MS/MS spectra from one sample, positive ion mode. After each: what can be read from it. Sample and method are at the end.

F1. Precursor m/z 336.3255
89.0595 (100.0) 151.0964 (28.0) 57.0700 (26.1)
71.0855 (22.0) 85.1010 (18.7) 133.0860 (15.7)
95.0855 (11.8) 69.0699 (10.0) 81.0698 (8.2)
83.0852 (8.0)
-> Fragments with one fitting formula: 133.0860 C6H13O3+, 95.0855 C7H11+, 89.0595 C4H9O2+, 85.1010 C6H13+, 83.0852 C6H11+, 81.0698 C6H9+, 71.0855 C5H11+, 69.0699 C5H9+, 57.0700 C4H9+. Formula: undetermined. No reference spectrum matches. RT 684 s.

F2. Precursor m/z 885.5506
547.2330 (100.0)(C33H31N4O4+) 607.2539 (52.4)(C35H35N4O6+) 606.2460 (21.5)(C35H34N4O6+•)
579.2593 (18.4)(C34H35N4O5+) 885.5505 (9.9)(C55H73N4O6+ (precursor)) 519.2388 (4.2)(C32H31N4O3+)
825.5282 (3.2)
-> Tentatively Pheophytin-b, C=Cc1c(C)c2cc3nc(c4c5[nH]c(cc6nc(cc1[nH]2)C(C=O)=C6CC)c(C)c5C(=O)C4C(=O)OC)C(CCC(=O)OCC=C(C)CCCC(C)CCCC(C)CCCC(C)C)C3C or a related isomer (C55H72N4O6, [M+H]+). Likely class: Tetrapyrroles and derivatives. Estimated probability 0.67. RT 787 s.
Possible structures for C55H72N4O6 [M+H]+ (probability): Pheophytin-b, C=Cc1c(C)c2cc3nc(c4c5[nH]c(cc6nc(cc1[nH]2)C(C=O)=C6CC)c(C)c5C(=O)C4C(=O)OC)C(CCC(=O)OCC=C(C)CCCC(C)CCCC(C)CCCC(C)C)C3C 67%; other 33%

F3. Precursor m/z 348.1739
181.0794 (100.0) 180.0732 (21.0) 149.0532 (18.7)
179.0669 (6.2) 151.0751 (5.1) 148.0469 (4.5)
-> Fragments with one fitting formula: 151.0751 C9H11O2+. Tentative formulas, best first: C18H26N3O2S+ (43% of fragment height). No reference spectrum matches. RT 394 s.

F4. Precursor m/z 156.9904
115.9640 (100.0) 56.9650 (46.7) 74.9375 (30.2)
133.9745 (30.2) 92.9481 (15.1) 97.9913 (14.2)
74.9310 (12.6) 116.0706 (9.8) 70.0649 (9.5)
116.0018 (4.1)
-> Reads as inorganic or metal-containing ion. Estimated probability 0.80. RT 811 s.

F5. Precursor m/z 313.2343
91.0541 (100.0)(C7H7+) 149.0232 (43.5) 313.2349 (15.0)(C16H34NaO4+ (precursor))
-> Tentatively 2-[2-(2-decoxyethoxy)ethoxy]ethanol, CCCCCCCCCCOCCOCCOCCO or a related isomer (C16H34O4, [M+Na]+). Likely class: Organooxygen compounds. Another ion of the same compound would help confirm this. Estimated probability 0.50. RT 651 s.

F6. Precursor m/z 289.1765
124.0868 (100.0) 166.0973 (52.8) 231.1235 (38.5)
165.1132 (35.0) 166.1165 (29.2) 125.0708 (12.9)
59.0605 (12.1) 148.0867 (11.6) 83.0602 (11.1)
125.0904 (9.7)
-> Fragments with one fitting formula: 166.0973 C8H12N3O+, 165.1132 C8H13N4+, 148.0867 C8H10N3+, 125.0708 C6H9N2O+, 124.0868 C6H10N3+, 83.0602 C4H7N2+, 59.0605 C2H7N2+. Tentative formulas, best first: C14H21N6O+ (78% of fragment height). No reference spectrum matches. RT 793 s.

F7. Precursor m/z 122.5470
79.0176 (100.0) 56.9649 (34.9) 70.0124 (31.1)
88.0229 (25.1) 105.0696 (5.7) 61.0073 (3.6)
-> Formula: undetermined. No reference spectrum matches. RT 407 s.

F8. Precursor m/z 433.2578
327.2312 (100.0)(C22H31O2+) 355.2262 (56.1)(C23H31O3+ loss of C2H6O3) 309.2208 (28.1)(C22H29O+)
373.2364 (22.7)(C23H33O4+ loss of C2H4O2) 281.2258 (21.9)(C21H29+) 337.2154 (12.8)(C23H29O2+ loss of C2H8O4)
119.0854 (10.9)(C9H11+) 193.1218 (9.5)(C12H17O2+) 219.1380 (9.0)(C14H19O2+)
121.1011 (8.5)(C9H13+)
-> Likely formula C25H36O6 ([M+H]+, ion C25H37O6+). Estimated probability 0.76. RT 629 s.

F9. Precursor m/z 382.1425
106.0650 (100.0)(C7H8N+) 178.0860 (78.2)(C10H12NO2+) 160.0424 (77.2)(C6H10NO2S+)
201.0655 (38.1)(C11H9N2O2+) 333.0899 (37.7)(C16H17N2O4S+ loss of CH7NO) 206.0811 (34.1)(C11H12NO3+)
127.0502 (27.6)(C5H7N2O2+) 233.0920 (23.1)(C12H13N2O3+) 259.0697 (22.2)
285.1229 (20.3)(C16H17N2O3+ loss of CH7NO2S)
-> Likely formula C17H23N3O5S ([M+H]+, ion C17H24N3O5S+). Likely class: Carboxylic acids and derivatives. Estimated probability 0.81. RT 276 s.
Possible structures for C17H23N3O5S [M+H]+ (probability): COC(=O)C(NC(=O)C(N)c1ccccc1)C1NC(C(=O)O)C(C)(C)S1 (in silico) 14%; other 86%

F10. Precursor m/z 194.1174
194.1172 (100.0)(C11H16NO2+ (precursor)) 135.0438 (46.2)(C8H7O2+ loss of C3H9N) 58.0653 (14.6)(C3H8N+)
120.0806 (10.7)(C8H10N+ loss of C3H6O2) 111.9680 (3.7) 107.0487 (2.3)(C7H7O+ loss of C4H9NO)
148.0755 (2.3)(C9H10NO+ loss of C2H6O)
-> Tentatively (4-carboxyphenyl)methyl-trimethylazanium, C[N+](C)(C)Cc1ccc(C(=O)O)cc1 or a related isomer (C11H16NO2, [M]+). Estimated probability 0.52. RT 599 s.
Possible structures for C11H16NO2 [M]+ (probability): (4-carboxyphenyl)methyl-trimethylazanium, C[N+](C)(C)Cc1ccc(C(=O)O)cc1 34%; (3-carboxyphenyl)methyl-trimethylazanium, C[N+](C)(C)Cc1cccc(C(=O)O)c1 6%; other 60%

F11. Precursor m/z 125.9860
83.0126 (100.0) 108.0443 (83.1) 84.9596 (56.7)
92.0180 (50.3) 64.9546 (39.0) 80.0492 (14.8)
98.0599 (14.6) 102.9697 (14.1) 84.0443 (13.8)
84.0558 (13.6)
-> Formula: undetermined. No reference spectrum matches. RT 335 s.

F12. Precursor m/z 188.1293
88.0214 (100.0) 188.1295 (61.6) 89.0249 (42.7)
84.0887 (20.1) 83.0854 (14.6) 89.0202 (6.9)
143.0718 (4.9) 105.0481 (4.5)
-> [M+H]+ of C9H18N2S, probably 3-cyclohexyl-1,1-dimethylthiourea, CN(C)C(=S)NC1CCCCC1. The selected precursor is its M+1 isotope peak. Estimated probability 0.73. RT 467 s.

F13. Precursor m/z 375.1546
301.1173 (100.0)(C16H17N2O4+ loss of C3H6O2) 283.0712 (51.8) 204.0653 (41.5)(C11H10NO3+)
148.0389 (28.0)(C8H6NO2+) 273.1226 (24.5)(C15H17N2O3+) 283.1070 (18.1)(C16H15N2O3+ loss of C3H8O3)
255.1127 (17.0)(C15H15N2O2+) 166.0860 (16.0)(C9H12NO2+) 166.0497 (14.1)(C8H8NO3+)
301.0818 (10.9)(C15H13N2O5+ loss of C4H10O)
-> Likely formula C19H22N2O6 ([M+H]+, ion C19H23N2O6+). Estimated probability 0.83. RT 324 s.

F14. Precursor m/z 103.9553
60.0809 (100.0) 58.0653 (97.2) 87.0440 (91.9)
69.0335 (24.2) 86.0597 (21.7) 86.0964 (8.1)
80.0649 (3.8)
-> Formula: undetermined. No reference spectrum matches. RT 673 s.

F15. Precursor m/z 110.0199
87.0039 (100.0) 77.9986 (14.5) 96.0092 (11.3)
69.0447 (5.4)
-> Reads as magnesium adduct ion (MgC2H4N3O+). This scan alone may not settle the call. Estimated probability 0.90. RT 682 s.

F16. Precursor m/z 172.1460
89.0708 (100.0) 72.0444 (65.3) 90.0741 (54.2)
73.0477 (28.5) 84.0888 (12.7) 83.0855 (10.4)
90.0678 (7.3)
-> Fragments with one fitting formula: 89.0708 C3H9N2O+, 83.0855 C6H11+, 72.0444 C3H6NO+. Formula: undetermined. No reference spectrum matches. RT 368 s.

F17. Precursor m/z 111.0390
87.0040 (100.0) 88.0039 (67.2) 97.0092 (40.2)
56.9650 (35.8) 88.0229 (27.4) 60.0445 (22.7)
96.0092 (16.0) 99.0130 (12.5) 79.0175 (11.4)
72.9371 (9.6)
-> Fragments with one fitting formula: 60.0445 C2H6NO+. Formula: undetermined. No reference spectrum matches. RT 809 s.

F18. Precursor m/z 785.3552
455.1880 (100.0)(C20H32NaO10+) 184.0731 (23.7)(C9H12O4+•) 395.1670 (16.7)(C18H28NaO8+)
191.0309 (6.2)(C8H8NaO4+) 251.0522 (4.5)(C10H12NaO6+) 785.3546 (3.3)(C36H58NaO17+ (precursor))
-> Likely formula C36H58O17 ([M+Na]+, ion C36H58NaO17+). Estimated probability 0.83. RT 658 s.

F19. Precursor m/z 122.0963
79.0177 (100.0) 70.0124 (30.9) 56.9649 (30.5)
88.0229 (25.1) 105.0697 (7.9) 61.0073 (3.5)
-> Tentative composition C8H12N+. The call may need more than this one scan. Much of the strong signal is not assigned to this ion. RT 268 s.

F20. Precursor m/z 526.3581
101.0960 (100.0)(C6H13O+) 89.0596 (38.5)(C4H9O2+) 189.1485 (32.3)(C10H21O3+)
83.0854 (24.6)(C6H11+) 55.0545 (21.9)(C4H7+) 99.0439 (20.6)(C5H7O2+)
57.0701 (17.6)(C4H9+) 117.0908 (14.3)(C6H13O2+) 145.1225 (12.2)(C8H17O2+)
142.1226 (12.0)
-> Tentatively bis[2-[2-(2-butoxyethoxy)ethoxy]ethyl] pentanedioate, CCCCOCCOCCOCCOC(=O)CCCC(=O)OCCOCCOCCOCCCC or a related isomer (C25H48O10, [M+NH4]+). Estimated probability 0.50. RT 637 s.
Possible structures for C25H48O10 [M+NH4]+ (probability): bis[2-[2-(2-butoxyethoxy)ethoxy]ethyl] pentanedioate, CCCCOCCOCCOCCOC(=O)CCCC(=O)OCCOCCOCCOCCCC 34%; CCCCOCCOCCOCCOC(=O)CCC(CCOCCOCCOCCCC)C(=O)O 3%; other 63%

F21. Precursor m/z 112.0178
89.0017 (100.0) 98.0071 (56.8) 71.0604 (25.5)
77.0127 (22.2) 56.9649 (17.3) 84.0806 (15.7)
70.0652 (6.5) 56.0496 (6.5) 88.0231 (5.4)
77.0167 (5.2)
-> Formula: undetermined. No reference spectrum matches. RT 820 s.

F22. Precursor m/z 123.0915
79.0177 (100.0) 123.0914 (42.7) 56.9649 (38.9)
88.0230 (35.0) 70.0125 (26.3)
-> Tentative composition C7H11N2+. The call may need more than this one scan. Much of the strong signal is not assigned to this ion. RT 459 s.

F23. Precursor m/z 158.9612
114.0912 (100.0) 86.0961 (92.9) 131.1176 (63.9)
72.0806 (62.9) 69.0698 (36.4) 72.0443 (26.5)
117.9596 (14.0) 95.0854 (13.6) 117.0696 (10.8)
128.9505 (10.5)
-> Precursor loses CH2O to 128.9505. Formula: undetermined. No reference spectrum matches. RT 405 s.

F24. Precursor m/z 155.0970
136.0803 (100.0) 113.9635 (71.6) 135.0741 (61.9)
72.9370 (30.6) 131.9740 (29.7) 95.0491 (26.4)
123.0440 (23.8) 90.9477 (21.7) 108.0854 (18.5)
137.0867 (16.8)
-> Formula: undetermined. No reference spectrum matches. RT 320 s.

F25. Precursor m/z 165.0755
69.0335 (100.0)(C4H5O+ loss of C2H8O4) 124.0868 (94.2) 148.0866 (50.1)
85.0283 (38.8)(C4H5O2+ loss of C2H8O3) 83.0491 (38.8)(C5H7O+ loss of CH6O4) 107.0603 (37.4)
83.0602 (33.0) 129.0546 (24.9)(C6H9O3+ loss of 2 H2O) 111.0439 (23.8)(C6H7O2+ loss of 3 H2O)
147.0440 (17.8)
-> Likely formula C6H12O5 ([M+H]+, ion C6H13O5+). Likely class: Organooxygen compounds. Estimated probability 0.89. RT 553 s.
Possible structures (probability): 1,5-anhydro-glucitol, OCC1OCC(O)C(O)C1O as [M+H]+ 6%; 2-[(1R)-1,2-dihydroxyethyl]oxolane-3,4-diol, OCC(O)C1OCC(O)C1O as [M+H]+ 5%; Mannitol, OCC(O)C(O)C(O)C(O)CO as [M+H-H2O]+ 4%; Arabino-2-deoxyhexose, OCC1OC(O)CC(O)C1O as [M+H]+ 4%; other 81%

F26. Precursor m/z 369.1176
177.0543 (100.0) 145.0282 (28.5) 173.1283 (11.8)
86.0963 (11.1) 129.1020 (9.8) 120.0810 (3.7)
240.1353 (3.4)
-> Fragments with one fitting formula: 173.1283 C8H17N2O2+, 129.1020 C6H13N2O+, 86.0963 C5H12N+. Formula: undetermined. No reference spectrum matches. RT 289 s.

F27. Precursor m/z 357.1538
93.0697 (100.0)(C7H9+) 217.1220 (98.4)(C14H17O2+) 121.0646 (97.0)(C8H9O+)
199.1110 (59.2)(C14H15O+) 189.1278 (56.7)(C13H17O+) 135.0806 (56.6)(C9H11O+)
235.1323 (46.2)(C14H19O3+) 171.1168 (42.5)(C13H15+) 175.1116 (34.4)(C12H15O+)
127.0753 (33.8)(C7H11O2+)
-> Likely formula C17H24O8 ([M+H]+, ion C17H25O8+). Estimated probability 0.79. RT 417 s.

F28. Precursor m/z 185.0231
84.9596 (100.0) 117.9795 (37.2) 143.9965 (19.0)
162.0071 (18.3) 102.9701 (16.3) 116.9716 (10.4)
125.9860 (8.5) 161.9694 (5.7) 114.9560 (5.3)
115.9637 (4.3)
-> Reads as inorganic or metal-containing ion. Estimated probability 0.80. RT 814 s.

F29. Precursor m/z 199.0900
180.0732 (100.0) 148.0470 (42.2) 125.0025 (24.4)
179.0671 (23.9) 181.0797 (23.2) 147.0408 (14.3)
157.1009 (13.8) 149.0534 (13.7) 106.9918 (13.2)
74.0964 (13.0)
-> Precursor loses H2O to 181.0797. Fragments with one fitting formula: 74.0964 C4H12N+. Formula: undetermined. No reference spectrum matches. RT 245 s.

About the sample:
Organism: Nicotiana benthamiana
Mass spectrometer: Q Exactive
Sample metadata: treatment: fed cinnamic acid-d6; genotype: transient expression of PmSPS1, KOMT1 and CYP719A26
Dataset: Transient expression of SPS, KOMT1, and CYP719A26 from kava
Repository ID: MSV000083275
